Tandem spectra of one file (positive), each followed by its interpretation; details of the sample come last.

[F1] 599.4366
Main peaks (over 10%): 59.0499 [C3H7O+] 101.0603 [C5H9O2+] 117.0913 [C6H13O2+]
Other peaks (up to 10%): 57.0343 [C3H5O+] 115.0756 147.8105 243.7301 335.1114 405.1362 59.9932 149.9296
Call: Tentatively CC(O)COC(C)COC(C)COC(C)COC(C)COCC(C)OCC(C)OCC(C)OCC(C)OCC(C)O or a related isomer (C30H62O11, [M+H]+). RT = 0.4 min.
Ranked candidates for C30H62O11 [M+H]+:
  PPG (10), CC(O)COC(C)COC(C)COC(C)COC(C)COC(C)COC(C)COC(C)COC(C)COC(C)CO: 0.30
  CC(O)COC(C)COC(C)COC(C)COC(C)COCC(C)OCC(C)OCC(C)OCC(C)OCC(C)O: 0.13
  not listed: 0.57

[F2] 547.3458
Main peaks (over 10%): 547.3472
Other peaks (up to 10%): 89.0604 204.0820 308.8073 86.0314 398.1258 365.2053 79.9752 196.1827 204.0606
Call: Best ion formula, uncertain: C26H52NaO10+. Another ion of the same compound would help confirm this. RT = 0.5 min

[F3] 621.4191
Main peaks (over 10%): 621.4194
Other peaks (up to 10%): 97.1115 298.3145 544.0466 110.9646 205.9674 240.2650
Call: The ion is C30H62NaO11+. Another ion of the same compound would help confirm this. RT = 0.5 min

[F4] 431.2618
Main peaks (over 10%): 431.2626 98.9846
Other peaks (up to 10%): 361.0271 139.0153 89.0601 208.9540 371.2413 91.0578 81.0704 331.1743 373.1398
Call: Fragments with one fitting formula: 89.0601 C4H9O2+. Formula candidates: C20H40NaO8+ 0.26. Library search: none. RT = 0.6 min

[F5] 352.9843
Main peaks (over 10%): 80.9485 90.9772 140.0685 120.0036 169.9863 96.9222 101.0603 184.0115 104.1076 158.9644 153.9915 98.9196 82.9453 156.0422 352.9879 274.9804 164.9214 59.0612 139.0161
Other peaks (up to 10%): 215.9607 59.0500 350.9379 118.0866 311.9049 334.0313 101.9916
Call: Fragments with one fitting formula: 118.0866 C5H12NO2+, 104.1076 C5H14NO+, 101.0603 C5H9O2+. Often a marker: 104.1076 (choline); isomers are possible. No formula scored well. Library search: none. RT = 0.6 min

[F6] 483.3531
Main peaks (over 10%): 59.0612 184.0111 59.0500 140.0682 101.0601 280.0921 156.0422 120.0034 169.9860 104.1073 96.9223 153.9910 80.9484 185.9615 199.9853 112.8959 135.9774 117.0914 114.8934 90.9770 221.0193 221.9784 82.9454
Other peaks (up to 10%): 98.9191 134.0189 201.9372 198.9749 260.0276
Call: The ion is C24H51O9+. This scan alone may not settle the call. Much of the strong signal is not assigned to this ion. RT = 0.6 min

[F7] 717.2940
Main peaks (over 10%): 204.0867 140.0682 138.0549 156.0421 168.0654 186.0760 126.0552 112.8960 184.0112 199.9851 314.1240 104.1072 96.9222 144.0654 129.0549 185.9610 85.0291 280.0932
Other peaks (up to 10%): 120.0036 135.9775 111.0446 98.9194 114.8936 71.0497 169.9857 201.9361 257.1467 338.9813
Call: Fragments with one fitting formula: 138.0549 C7H8NO2+, 129.0549 C6H9O3+, 126.0552 C6H8NO2+, 111.0446 C6H7O2+, 104.1072 C5H14NO+, 85.0291 C4H5O2+. No formula scored well. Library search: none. RT = 0.6 min

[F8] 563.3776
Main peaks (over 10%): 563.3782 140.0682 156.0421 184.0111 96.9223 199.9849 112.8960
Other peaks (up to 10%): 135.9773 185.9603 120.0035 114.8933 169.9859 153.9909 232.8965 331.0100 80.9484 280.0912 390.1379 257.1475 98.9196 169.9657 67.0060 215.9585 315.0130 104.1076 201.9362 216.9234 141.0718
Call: Best ion formula, uncertain: C27H56NaO10+. Another ion of the same compound would help confirm this. RT = 0.6 min

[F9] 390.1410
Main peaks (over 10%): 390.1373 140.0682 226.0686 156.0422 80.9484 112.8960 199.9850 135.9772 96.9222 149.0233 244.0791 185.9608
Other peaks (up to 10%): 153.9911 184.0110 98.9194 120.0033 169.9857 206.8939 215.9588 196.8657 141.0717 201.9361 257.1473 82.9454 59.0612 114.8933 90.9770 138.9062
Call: Fragments with one fitting formula: 149.0233 C8H5O3+. Often a marker: 149.0233 (phthalate); isomers are possible. No formula scored well. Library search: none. RT = 0.6 min

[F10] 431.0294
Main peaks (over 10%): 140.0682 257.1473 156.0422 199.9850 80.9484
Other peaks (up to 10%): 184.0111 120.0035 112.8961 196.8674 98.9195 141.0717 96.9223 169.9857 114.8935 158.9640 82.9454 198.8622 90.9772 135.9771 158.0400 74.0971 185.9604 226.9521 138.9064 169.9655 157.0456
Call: No formula scored well. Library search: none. RT = 0.7 min

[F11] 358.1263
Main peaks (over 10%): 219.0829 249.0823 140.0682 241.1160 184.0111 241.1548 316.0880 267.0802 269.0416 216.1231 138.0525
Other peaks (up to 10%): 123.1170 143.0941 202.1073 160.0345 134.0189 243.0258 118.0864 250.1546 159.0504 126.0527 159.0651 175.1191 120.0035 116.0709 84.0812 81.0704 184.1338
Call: Fragments with one fitting formula: 123.1170 C9H15+, 118.0864 C5H12NO2+. No formula scored well. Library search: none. RT = 0.8 min

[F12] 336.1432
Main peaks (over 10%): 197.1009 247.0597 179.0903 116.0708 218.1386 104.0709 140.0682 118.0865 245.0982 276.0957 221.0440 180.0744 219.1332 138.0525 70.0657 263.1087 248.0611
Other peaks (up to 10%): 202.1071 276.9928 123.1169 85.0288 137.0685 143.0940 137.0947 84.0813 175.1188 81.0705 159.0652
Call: Fragments with one fitting formula: 123.1169 C9H15+, 118.0865 C5H12NO2+, 116.0708 C5H10NO2+, 104.0709 C4H10NO2+, 85.0288 C4H5O2+, 70.0657 C4H8N+. No formula scored well. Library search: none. RT = 0.8 min

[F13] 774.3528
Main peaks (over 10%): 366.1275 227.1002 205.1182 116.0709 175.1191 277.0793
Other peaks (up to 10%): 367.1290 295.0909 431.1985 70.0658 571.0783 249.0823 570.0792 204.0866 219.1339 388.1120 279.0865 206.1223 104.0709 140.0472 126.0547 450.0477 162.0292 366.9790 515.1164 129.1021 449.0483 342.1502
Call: Fragments with one fitting formula: 116.0709 C5H10NO2+, 70.0658 C4H8N+. No formula scored well. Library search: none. RT = 0.9 min

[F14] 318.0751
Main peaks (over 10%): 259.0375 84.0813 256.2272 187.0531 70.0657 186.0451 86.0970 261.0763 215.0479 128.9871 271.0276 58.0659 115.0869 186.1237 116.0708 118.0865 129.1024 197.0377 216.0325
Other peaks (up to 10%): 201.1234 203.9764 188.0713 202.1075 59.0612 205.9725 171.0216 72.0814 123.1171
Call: Fragments with one fitting formula: 129.1024 C6H13N2O+, 123.1171 C9H15+, 118.0865 C5H12NO2+, 116.0708 C5H10NO2+, 115.0869 C5H11N2O+, 86.0970 C5H12N+, 84.0813 C5H10N+, 72.0814 C4H10N+, 70.0657 C4H8N+. Often a marker: 86.0970 (leucine or isoleucine immonium), 84.0813 (lysine or pipecolate immonium), 70.0657 (proline immonium); isomers are possible. No formula scored well. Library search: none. RT = 0.9 min

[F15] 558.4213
Main peaks (over 10%): 59.0499 [C3H7O+] 117.0912 [C6H13O2+] 205.1180 70.0657 116.0708 331.0734
Other peaks (up to 10%): 317.0228 86.0969 129.1027 57.0342 [C3H5O+] 342.9987 72.0815 169.1334 84.0813 323.0347 175.1327 375.0630 115.0755 438.0575 197.1284 99.0810 101.0964 233.1751 104.1073 101.0601 357.9586 58.0659 140.0473
Call: PPG (9), CC(O)COC(C)COC(C)COC(C)COC(C)COC(C)COC(C)COC(C)COC(C)CO; C27H56O10, [M+NH4]+. No standard was run. Likely class: Organooxygen compounds. This scan alone may not settle the call. RT = 1.0 min.
Ranked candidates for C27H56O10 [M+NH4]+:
  PPG (9), CC(O)COC(C)COC(C)COC(C)COC(C)COC(C)COC(C)COC(C)COC(C)CO: 0.91
  not listed: 0.09

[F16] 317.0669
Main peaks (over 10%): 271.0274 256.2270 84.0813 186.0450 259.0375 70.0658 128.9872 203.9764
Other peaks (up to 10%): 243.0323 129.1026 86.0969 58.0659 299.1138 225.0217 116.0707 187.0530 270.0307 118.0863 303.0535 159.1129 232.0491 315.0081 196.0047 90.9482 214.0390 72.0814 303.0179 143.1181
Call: Fragments with one fitting formula: 159.1129 C7H15N2O2+, 129.1026 C6H13N2O+, 118.0863 C5H12NO2+, 116.0707 C5H10NO2+, 86.0969 C5H12N+, 84.0813 C5H10N+, 72.0814 C4H10N+, 70.0658 C4H8N+. Often a marker: 84.0813 (lysine or pipecolate immonium), 70.0658 (proline immonium); isomers are possible. No formula scored well. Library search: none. RT = 1.0 min

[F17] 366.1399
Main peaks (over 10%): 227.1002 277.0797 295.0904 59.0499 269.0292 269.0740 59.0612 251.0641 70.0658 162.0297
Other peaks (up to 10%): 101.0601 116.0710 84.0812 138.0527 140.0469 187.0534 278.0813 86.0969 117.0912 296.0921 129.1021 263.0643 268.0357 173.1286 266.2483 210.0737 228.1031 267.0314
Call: Fragments with one fitting formula: 117.0912 C6H13O2+, 116.0710 C5H10NO2+, 101.0601 C5H9O2+, 86.0969 C5H12N+, 84.0812 C5H10N+, 70.0658 C4H8N+. No formula scored well. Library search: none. RT = 1.0 min

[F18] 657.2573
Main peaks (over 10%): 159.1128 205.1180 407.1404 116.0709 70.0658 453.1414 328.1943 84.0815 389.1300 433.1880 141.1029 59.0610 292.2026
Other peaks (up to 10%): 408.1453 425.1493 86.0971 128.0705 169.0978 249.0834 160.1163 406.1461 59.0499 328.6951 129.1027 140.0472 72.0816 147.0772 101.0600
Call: Fragments with one fitting formula: 141.1029 C7H13N2O+, 116.0709 C5H10NO2+, 84.0815 C5H10N+, 70.0658 C4H8N+, 59.0610 C2H7N2+. Often a marker: 84.0815 (lysine or pipecolate immonium), 70.0658 (proline immonium); isomers are possible. No formula scored well. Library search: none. RT = 1.0 min

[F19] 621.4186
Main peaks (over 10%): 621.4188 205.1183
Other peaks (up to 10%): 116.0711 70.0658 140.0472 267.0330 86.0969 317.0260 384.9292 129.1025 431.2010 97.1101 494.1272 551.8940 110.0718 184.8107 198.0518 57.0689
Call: Fragments with one fitting formula: 129.1025 C6H13N2O+, 116.0711 C5H10NO2+, 110.0718 C5H8N3+, 86.0969 C5H12N+, 70.0658 C4H8N+. Often a marker: 86.0969 (leucine or isoleucine immonium), 70.0658 (proline immonium); isomers are possible. No formula scored well. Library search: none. RT = 1.1 min

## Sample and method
Source: Bathymodiolus brooksi
Acquired on: Q Exactive
Preparation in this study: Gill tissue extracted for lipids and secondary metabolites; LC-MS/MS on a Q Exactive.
Material: gill tissue
Data set: Bathymodiolus comp
